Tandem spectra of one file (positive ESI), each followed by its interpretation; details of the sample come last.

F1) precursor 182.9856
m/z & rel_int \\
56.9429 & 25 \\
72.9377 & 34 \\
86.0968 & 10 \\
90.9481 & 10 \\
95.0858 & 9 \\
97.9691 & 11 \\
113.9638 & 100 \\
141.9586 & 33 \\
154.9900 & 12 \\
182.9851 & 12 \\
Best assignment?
Reads as iron adduct ion (FeC5H7N2O2+). This scan alone may not settle the call. Confidence 0.91. It comes off at 3.5 min.

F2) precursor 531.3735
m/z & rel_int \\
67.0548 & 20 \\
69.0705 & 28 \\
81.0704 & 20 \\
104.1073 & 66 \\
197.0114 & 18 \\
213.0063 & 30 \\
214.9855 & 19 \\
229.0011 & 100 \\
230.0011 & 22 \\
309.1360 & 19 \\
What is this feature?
Low-mass fragments fit 104.1073 C5H14NO+, 81.0704 C6H9+, 69.0705 C5H9+, 67.0548 C5H7+. It comes off at 3.5 min.

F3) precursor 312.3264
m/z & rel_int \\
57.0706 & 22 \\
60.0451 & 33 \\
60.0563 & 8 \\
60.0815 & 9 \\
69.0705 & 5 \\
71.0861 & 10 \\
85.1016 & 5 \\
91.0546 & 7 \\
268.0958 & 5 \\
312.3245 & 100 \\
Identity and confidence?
Formula candidates: C20H42NO+, score 0.83. The first would be C20H41NO as [M+H]+. Under C20H42NO+: assigned ions: 85.1016 C6H13+, 71.0861 C5H11+, 69.0705 C5H9+, 60.0815 C3H10N+, 60.0451 C2H6NO+, 57.0706 C4H9+. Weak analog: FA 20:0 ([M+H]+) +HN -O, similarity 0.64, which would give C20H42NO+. It comes off at 3.5 min.

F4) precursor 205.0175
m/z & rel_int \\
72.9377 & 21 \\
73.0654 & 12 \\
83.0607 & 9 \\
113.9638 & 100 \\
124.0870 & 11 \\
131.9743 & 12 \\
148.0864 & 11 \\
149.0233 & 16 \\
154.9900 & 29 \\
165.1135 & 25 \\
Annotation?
Reads as iron adduct ion (FeC7H9N4+). Confidence 0.61. It comes off at 3.5 min.

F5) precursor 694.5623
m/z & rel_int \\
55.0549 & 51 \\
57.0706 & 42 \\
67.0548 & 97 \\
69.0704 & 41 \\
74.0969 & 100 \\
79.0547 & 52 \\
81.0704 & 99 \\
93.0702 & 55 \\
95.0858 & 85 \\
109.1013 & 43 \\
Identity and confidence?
Formula candidates: C41H76NO7+, score 0.87. The first would be C41H75NO7 as [M+H]+. Under C41H76NO7+: peaks explained: 109.1013 C8H13+, 95.0858 C7H11+, 93.0702 C7H9+, 81.0704 C6H9+, 79.0547 C6H7+, 74.0969 C4H12N+, 69.0704 C5H9+, 67.0548 C5H7+, 57.0706 C4H9+, 55.0549 C4H7+. It comes off at 3.6 min.

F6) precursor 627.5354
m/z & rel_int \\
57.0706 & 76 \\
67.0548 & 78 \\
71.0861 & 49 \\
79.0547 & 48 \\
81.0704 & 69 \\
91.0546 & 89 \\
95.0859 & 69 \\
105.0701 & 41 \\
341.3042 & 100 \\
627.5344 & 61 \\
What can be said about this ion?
Tentative composition C41H71O4+. Confidence 0.51. It comes off at 3.6 min.
Peaks:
627.5344 precursor
105.0701 C8H9+
95.0859 C7H11+
91.0546 C7H7+
81.0704 C6H9+
79.0547 C6H7+
71.0861 C5H11+
67.0548 C5H7+
57.0706 C4H9+

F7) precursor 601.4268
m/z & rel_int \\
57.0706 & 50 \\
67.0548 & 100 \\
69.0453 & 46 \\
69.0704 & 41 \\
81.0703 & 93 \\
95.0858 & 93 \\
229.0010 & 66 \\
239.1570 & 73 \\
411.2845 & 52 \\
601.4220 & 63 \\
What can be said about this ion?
Low-mass fragments fit 95.0858 C7H11+, 81.0703 C6H9+, 69.0704 C5H9+, 69.0453 C3H5N2+, 67.0548 C5H7+, 57.0706 C4H9+. It comes off at 3.6 min.

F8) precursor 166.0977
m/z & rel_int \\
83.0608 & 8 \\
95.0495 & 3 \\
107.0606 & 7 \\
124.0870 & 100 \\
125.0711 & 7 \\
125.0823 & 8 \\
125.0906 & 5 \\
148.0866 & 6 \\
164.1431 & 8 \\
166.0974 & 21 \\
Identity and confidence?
C8H12N3O+; most likely C8H11N3O as [M+H]+. No structure assigned. Confidence 0.87. It comes off at 3.6 min.
Peaks:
166.0974 precursor
148.0866 C8H10N3+ loss of H2O
125.0711 C6H9N2O+ loss of C2H3N
124.0870 C6H10N3+ loss of C2H2O
107.0606 C6H7N2+ loss of C2H5NO
83.0608 C4H7N2+ loss of C4H5NO
Candidates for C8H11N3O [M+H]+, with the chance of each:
N-(2,5-dimethylpyrimidin-4-yl)acetamide, CC(=O)Nc1nc(C)ncc1C (in silico) (9%)
CC(=O)Nc1cnc(C)nc1C (in silico) (4%)
CC(=O)Nc1nc(C)cnc1C (in silico) (4%)
other (83%)

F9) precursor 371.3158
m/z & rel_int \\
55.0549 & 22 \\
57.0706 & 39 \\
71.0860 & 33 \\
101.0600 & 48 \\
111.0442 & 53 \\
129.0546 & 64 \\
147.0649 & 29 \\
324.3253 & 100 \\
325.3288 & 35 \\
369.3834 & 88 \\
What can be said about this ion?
Composition C22H43O4+; not identified further. Confidence 0.98. It comes off at 3.6 min.
Peaks:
147.0649 C6H11O4+
129.0546 C6H9O3+
111.0442 C6H7O2+
101.0600 C5H9O2+
71.0860 C5H11+
57.0706 C4H9+
55.0549 C4H7+

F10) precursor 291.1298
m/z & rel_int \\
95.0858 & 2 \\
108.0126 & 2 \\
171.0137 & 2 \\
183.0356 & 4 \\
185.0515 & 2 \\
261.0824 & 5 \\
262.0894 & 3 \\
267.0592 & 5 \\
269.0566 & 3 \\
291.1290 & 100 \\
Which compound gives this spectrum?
Composition C20H20P+; not identified further. It comes off at 3.6 min.

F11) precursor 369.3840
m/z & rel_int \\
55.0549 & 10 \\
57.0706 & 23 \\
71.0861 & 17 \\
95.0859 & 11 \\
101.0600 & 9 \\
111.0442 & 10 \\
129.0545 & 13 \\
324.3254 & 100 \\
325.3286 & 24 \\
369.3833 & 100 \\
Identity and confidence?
Tentatively Stearamidopropyl dimethylamine, CCCCCCCCCCCCCCCCCC(=O)NCCCN(C)C or a related isomer (C23H48N2O, [M+H]+). Confidence 0.67. It comes off at 3.6 min.
Peaks:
369.3833 precursor
324.3254 C21H42NO+ loss of C2H7N
95.0859 C7H11+
71.0861 C5H11+
57.0706 C4H9+
55.0549 C4H7+
Candidates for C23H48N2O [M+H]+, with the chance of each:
Stearamidopropyl dimethylamine, CCCCCCCCCCCCCCCCCC(=O)NCCCN(C)C (67%)
N-[3-(dimethylamino)propyl]-16-methylheptadecanamide, CC(C)CCCCCCCCCCCCCCC(=O)NCCCN(C)C (17%)
other (16%)

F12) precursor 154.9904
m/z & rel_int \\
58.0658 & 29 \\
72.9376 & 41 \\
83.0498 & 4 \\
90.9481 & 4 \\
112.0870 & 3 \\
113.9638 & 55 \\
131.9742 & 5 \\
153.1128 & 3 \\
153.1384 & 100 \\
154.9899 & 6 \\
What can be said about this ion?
No annotation. It comes off at 3.6 min.

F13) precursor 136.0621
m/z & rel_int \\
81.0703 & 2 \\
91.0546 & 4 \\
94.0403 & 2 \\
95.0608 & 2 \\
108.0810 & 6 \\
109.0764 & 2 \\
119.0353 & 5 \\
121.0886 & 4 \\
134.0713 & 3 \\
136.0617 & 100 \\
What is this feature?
Tentative composition C5H6N5+. It comes off at 3.6 min.

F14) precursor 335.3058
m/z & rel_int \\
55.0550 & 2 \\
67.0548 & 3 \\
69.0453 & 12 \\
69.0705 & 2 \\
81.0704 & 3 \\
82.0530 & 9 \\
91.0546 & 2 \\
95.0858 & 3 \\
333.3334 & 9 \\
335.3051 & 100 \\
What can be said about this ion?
Low-mass fragments fit 95.0858 C7H11+, 91.0546 C7H7+, 81.0704 C6H9+, 69.0705 C5H9+, 69.0453 C3H5N2+, 67.0548 C5H7+, 55.0550 C4H7+. It comes off at 3.6 min.

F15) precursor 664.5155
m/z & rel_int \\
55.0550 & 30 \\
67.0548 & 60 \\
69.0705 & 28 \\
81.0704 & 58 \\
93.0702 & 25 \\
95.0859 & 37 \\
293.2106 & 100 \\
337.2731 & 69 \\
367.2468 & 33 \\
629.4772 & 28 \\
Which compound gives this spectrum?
Mass differences fit H2O + NH3 to 629.4772. Formula candidates: C39H70NO7+, score 0.77. The first would be C39H69NO7 as [M+H]+. Under C39H70NO7+: assigned ions: 629.4772 C39H65O6+, 337.2731 C21H37O3+, 293.2106 C18H29O3+, 95.0859 C7H11+, 93.0702 C7H9+, 81.0704 C6H9+, 69.0705 C5H9+, 67.0548 C5H7+, 55.0550 C4H7+. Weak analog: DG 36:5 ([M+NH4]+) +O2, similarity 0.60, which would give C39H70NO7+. It comes off at 3.6 min.

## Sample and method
MS platform: Q Exactive Plus
Method: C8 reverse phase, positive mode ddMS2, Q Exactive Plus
Run type: standard
Title: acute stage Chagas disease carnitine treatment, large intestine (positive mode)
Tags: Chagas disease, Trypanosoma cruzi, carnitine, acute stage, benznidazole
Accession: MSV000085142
